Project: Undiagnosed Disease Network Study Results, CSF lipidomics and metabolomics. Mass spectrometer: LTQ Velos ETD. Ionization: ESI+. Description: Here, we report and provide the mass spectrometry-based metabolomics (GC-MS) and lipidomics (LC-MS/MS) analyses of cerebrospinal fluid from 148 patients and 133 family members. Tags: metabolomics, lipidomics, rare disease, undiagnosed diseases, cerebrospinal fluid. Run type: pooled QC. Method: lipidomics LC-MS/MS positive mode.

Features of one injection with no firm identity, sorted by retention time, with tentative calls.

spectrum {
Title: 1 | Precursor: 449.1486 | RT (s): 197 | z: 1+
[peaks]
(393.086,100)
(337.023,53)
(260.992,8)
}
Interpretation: Neutral losses: C4H8 to 393.086. Tentative formulas, best first: C20H25N4O6S+ (score 0.17, explains 100%). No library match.

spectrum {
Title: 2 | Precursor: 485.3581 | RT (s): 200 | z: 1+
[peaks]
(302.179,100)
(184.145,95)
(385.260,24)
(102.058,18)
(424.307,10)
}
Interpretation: C26H49N2O6+; most likely C26H48N2O6 as [M+H]+. No structure assigned. A better scan would help confirm this. Confidence 0.92.
Peaks:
- 424.307 C24H42NO5+
- 385.260 C21H37O6+
Structure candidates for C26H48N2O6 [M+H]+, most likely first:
- CC1(C)CC(OC(=O)CCC(=O)OC2CC(C)(C)N(CCO)C(C)(C)C2)CC(C)(C)N1CCO (0.44)
- CCON1C(C)(C)CC(OC(=O)CCC(=O)OC2CC(C)(C)N(OCC)C(C)(C)C2)CC1(C)C (0.05)
- not listed (0.51)

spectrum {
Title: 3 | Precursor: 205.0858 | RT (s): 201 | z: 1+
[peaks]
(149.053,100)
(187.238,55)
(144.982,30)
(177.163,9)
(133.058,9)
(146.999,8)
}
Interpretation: Ion formula probably C12H13O3+. A better scan would help confirm this. Some main peaks are unassigned, so the spectrum may be mixed.

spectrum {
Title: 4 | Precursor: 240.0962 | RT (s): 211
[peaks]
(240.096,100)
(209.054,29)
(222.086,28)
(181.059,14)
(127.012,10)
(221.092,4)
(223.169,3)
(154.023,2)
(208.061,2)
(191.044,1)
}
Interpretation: Neutral losses: H2O to 222.086, CH5N to 209.054. Tentative formulas, best first: C10H14N3O4+ (score 0.56, explains 67%). Top candidate: [M+H]+ of C10H13N3O4. Assuming C10H14N3O4+: fragments: 222.086 C10H12N3O3+, 209.054 C9H9N2O4+, 191.044 C9H7N2O3+, 181.059 C8H9N2O3+, 154.023 C5H4N3O3+. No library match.

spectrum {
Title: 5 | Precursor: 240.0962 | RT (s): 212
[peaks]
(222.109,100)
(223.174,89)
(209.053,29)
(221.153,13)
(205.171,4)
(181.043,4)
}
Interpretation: Ion formula probably C13H17ClNO+. The selected precursor is its M+2 isotope peak.

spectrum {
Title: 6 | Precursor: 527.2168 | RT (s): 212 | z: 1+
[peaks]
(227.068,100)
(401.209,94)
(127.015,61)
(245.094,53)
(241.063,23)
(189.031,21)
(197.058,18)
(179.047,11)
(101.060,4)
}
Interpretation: C22H41O10P2+; most likely C22H40O10P2 as [M+H]+. No structure assigned. Confidence 0.81.
Peaks:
- 401.209 C20H34O6P+
- 227.068 C7H16O6P+
- 197.058 C6H14O5P+
- 189.031 C7H10O4P+
- 179.047 C6H12O4P+
- 127.015 C2H8O4P+
- 101.060 C5H9O2+
Structure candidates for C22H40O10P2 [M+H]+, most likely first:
- COP(=O)(OC)OCC(CO)(CO)COP(=O)(OC)Oc1ccc(C(C)(C)C)cc1C(C)(C)C (in silico) (0.14)
- not listed (0.86)

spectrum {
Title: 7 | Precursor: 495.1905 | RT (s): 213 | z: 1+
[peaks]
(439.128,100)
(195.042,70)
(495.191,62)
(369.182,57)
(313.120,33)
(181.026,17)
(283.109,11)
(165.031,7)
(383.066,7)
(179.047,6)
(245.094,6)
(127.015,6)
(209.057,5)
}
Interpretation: Neutral losses: C4H8 to 439.128. Tentative formulas, best first: C21H37O9P2+ (score 0.12, explains 100%). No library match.

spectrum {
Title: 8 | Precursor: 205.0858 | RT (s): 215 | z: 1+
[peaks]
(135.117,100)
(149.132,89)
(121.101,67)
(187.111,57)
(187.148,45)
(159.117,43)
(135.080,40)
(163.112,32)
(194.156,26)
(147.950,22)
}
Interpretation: Ion formula probably C12H13O3+. A better scan would help confirm this.

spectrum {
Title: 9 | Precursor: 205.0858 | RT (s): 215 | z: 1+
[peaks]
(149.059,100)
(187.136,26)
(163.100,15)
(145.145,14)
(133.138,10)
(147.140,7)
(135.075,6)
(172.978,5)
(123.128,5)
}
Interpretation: Ion formula probably C12H13O3+. A better scan would help confirm this. Confidence 0.78.
Peaks:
- 149.059 C9H9O2+

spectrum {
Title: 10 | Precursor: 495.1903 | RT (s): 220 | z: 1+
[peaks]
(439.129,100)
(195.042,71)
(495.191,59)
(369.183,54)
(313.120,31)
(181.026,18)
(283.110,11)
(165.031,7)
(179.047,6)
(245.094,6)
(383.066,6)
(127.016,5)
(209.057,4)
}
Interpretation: Neutral losses: C4H8 to 439.129. Tentative formulas, best first: C21H37O9P2+ (score 0.13, explains 100%). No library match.

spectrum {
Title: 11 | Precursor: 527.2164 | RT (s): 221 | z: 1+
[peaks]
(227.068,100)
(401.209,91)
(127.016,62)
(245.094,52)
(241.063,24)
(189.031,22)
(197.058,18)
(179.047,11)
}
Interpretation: C22H41O10P2+; most likely C22H40O10P2 as [M+H]+. No structure assigned. Confidence 0.81.
Peaks:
- 401.209 C20H34O6P+
- 227.068 C7H16O6P+
- 197.058 C6H14O5P+
- 189.031 C7H10O4P+
- 179.047 C6H12O4P+
- 127.016 C2H8O4P+
Structure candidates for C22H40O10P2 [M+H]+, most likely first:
- COP(=O)(OC)OCC(CO)(CO)COP(=O)(OC)Oc1ccc(C(C)(C)C)cc1C(C)(C)C (in silico) (0.14)
- not listed (0.86)

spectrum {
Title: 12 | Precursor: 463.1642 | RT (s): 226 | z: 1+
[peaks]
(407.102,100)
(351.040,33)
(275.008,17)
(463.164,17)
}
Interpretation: Neutral losses: C4H8 to 407.102. Tentative formulas, best first: C21H27N4O6S+ (score 0.15, explains 100%). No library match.

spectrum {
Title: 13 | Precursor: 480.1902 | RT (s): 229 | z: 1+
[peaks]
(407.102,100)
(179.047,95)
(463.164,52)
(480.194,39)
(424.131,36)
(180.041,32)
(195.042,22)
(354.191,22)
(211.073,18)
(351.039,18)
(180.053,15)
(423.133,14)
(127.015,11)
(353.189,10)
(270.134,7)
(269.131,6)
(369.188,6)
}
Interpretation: Neutral losses: NH3 to 463.164, C4H8 to 424.131. Tentative formulas, best first: C27H27N3NaO4+ (score 0.15, explains 98%). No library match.

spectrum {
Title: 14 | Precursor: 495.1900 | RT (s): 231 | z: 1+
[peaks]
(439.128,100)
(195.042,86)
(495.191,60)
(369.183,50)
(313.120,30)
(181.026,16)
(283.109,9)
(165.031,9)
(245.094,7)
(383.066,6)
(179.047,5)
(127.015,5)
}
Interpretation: Neutral losses: C4H8 to 439.128. Tentative formulas, best first: C21H37O9P2+ (score 0.12, explains 100%). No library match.

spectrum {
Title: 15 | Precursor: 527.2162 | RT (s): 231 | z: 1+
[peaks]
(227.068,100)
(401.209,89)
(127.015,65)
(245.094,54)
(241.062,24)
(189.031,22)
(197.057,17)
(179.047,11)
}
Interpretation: C22H41O10P2+; most likely C22H40O10P2 as [M+H]+. No structure assigned. Confidence 0.81.
Peaks:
- 401.209 C20H34O6P+
- 245.094 C11H18O4P+
- 241.062 C11H14O4P+
- 227.068 C7H16O6P+
- 197.057 C6H14O5P+
- 189.031 C7H10O4P+
- 179.047 C6H12O4P+
- 127.015 C2H8O4P+
Structure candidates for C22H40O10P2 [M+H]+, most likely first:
- COP(=O)(OC)OCC(CO)(CO)COP(=O)(OC)Oc1ccc(C(C)(C)C)cc1C(C)(C)C (in silico) (0.14)
- not listed (0.86)

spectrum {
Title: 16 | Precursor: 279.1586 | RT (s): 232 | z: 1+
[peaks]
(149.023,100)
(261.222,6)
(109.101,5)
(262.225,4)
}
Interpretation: [M+H]+ of C16H22O4; a weak lead is Dibutyl phthalate, CCCCOC(=O)c1ccccc1C(=O)OCCCC or something close to it. Likely class: Benzene and substituted derivatives. Confidence 0.51.
Peaks:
- 149.023 C8H5O3+
- 109.101 C8H13+
Structure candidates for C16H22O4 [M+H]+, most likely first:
- Dibutyl phthalate, CCCCOC(=O)c1ccccc1C(=O)OCCCC (0.51)
- Diisobutyl phthalate, CC(C)COC(=O)c1ccccc1C(=O)OCC(C)C (0.07)
- MEHP, CCCCC(CC)COC(=O)c1ccccc1C(=O)O (0.05)
- not listed (0.37)

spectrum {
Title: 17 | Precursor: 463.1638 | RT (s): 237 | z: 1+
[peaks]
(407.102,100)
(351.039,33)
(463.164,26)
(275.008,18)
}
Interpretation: Neutral losses: C4H8 to 407.102. Tentative formulas, best first: C21H27N4O6S+ (score 0.13, explains 100%). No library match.

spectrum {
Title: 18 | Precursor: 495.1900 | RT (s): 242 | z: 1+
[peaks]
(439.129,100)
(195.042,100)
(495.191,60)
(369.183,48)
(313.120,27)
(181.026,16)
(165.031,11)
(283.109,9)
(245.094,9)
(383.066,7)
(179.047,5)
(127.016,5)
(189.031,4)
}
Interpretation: Neutral losses: C4H8 to 439.129. Tentative formulas, best first: C21H37O9P2+ (score 0.13, explains 100%). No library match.

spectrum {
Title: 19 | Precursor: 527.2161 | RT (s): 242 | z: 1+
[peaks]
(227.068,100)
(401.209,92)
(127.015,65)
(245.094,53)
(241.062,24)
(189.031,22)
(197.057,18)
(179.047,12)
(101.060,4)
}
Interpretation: C22H41O10P2+; most likely C22H40O10P2 as [M+H]+. No structure assigned. Confidence 0.81.
Peaks:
- 401.209 C20H34O6P+
- 245.094 C11H18O4P+
- 241.062 C11H14O4P+
- 227.068 C7H16O6P+
- 197.057 C6H14O5P+
- 189.031 C7H10O4P+
- 179.047 C6H12O4P+
- 127.015 C2H8O4P+
- 101.060 C5H9O2+
Structure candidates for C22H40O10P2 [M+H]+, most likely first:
- COP(=O)(OC)OCC(CO)(CO)COP(=O)(OC)Oc1ccc(C(C)(C)C)cc1C(C)(C)C (in silico) (0.14)
- not listed (0.86)

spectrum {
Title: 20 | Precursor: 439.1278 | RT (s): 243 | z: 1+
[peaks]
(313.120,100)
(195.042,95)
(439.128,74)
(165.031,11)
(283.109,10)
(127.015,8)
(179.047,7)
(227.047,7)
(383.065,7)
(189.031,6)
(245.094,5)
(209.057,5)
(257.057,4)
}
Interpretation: Tentative formulas, best first: C18H23N4O7S+ (score 0.09, explains 100%). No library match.

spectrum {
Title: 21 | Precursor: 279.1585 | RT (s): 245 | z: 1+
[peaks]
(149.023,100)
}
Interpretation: [M+H]+ of C16H22O4; a weak lead is Dibutyl phthalate, CCCCOC(=O)c1ccccc1C(=O)OCCCC or something close to it. Likely class: Benzene and substituted derivatives. Confidence 0.52.
Peaks:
- 149.023 C8H5O3+
Structure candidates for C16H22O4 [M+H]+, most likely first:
- Dibutyl phthalate, CCCCOC(=O)c1ccccc1C(=O)OCCCC (0.52)
- Diisobutyl phthalate, CC(C)COC(=O)c1ccccc1C(=O)OCC(C)C (0.07)
- MEHP, CCCCC(CC)COC(=O)c1ccccc1C(=O)O (0.05)
- not listed (0.36)

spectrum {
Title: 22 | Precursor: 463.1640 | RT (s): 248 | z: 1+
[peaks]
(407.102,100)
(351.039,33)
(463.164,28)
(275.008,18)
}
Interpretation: Neutral losses: C4H8 to 407.102. Tentative formulas, best first: C21H27N4O6S+ (score 0.15, explains 100%). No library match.

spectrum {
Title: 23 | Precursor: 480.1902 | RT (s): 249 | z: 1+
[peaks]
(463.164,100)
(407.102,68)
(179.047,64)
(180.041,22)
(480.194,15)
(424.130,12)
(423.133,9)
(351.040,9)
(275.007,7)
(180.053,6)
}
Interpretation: Neutral losses: NH3 to 463.164, C4H8 to 424.130. Tentative formulas, best first: C29H26N3O4+ (score 0.34, explains 93%); C27H27N3NaO4+ (score 0.12, explains 98%). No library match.

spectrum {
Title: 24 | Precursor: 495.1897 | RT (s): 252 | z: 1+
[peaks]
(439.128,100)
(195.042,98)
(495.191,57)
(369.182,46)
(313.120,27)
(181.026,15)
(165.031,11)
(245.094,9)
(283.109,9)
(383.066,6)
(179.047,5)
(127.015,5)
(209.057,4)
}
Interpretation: Neutral losses: C4H8 to 439.128. Tentative formulas, best first: C21H37O9P2+ (score 0.15, explains 100%). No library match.

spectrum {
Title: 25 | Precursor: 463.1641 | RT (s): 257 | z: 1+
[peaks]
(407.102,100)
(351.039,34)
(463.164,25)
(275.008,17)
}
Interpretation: Neutral losses: C4H8 to 407.102. Tentative formulas, best first: C21H27N4O6S+ (score 0.16, explains 100%). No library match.
